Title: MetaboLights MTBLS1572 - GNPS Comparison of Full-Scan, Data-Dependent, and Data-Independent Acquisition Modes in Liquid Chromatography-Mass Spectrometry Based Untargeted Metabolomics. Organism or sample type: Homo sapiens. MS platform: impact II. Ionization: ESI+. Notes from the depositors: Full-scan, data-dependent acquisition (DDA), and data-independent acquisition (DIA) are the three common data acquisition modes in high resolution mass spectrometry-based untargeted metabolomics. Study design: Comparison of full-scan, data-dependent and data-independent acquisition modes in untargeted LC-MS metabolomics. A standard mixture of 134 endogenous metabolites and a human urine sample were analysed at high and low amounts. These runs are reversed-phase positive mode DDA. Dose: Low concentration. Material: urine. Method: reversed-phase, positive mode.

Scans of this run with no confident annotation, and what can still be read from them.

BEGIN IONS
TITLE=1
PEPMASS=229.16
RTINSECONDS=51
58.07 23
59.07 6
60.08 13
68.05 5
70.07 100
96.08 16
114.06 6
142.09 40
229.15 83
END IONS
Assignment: Likely formula C11H20N2O3 ([M+H]+, ion C11H21N2O3+).

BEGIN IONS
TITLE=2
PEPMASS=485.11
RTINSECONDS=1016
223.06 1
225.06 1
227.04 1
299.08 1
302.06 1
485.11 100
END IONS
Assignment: Ion formula probably C23H21F3N2NaO3S+. Another ion of the same compound would help confirm this.

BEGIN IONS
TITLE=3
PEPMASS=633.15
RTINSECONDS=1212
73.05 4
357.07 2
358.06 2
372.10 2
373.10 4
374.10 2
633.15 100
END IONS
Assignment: [M+Na]+ of C27H30O16; a weak lead is Luteolin 3',4'-di-O-beta-D-glucopyranoside, O=c1cc(-c2ccc(OC3OC(CO)C(O)C(O)C3O)c(OC3OC(CO)C(O)C(O)C3O)c2)oc2cc(O)cc(O)c12 or something close to it. Class: Flavonoids. Another ion of the same compound would help confirm this.

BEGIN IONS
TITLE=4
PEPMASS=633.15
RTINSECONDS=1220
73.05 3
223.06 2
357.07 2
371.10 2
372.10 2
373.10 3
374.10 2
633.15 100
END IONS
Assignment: Likely siloxane background ion. This scan alone may not settle the call.

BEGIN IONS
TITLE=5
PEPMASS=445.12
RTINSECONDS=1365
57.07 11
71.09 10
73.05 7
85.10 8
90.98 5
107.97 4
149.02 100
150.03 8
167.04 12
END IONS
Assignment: Likely metal adduct ion.

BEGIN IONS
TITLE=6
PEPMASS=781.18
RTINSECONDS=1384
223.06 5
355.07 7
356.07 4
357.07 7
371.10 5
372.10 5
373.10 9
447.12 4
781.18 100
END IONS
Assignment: Likely siloxane background ion. This scan alone may not settle the call.

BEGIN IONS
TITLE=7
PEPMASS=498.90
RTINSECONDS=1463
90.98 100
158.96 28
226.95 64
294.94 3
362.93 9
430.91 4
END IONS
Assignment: Reads as salt cluster ion (C7H3O10F6Na6+).

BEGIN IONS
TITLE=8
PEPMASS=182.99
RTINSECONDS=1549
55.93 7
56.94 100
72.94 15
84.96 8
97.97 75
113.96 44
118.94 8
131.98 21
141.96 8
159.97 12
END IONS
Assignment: Likely inorganic or metal-containing ion.

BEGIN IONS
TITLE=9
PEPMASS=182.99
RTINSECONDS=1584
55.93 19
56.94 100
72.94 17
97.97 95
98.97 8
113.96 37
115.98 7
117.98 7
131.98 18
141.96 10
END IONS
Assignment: Likely inorganic or metal-containing ion.
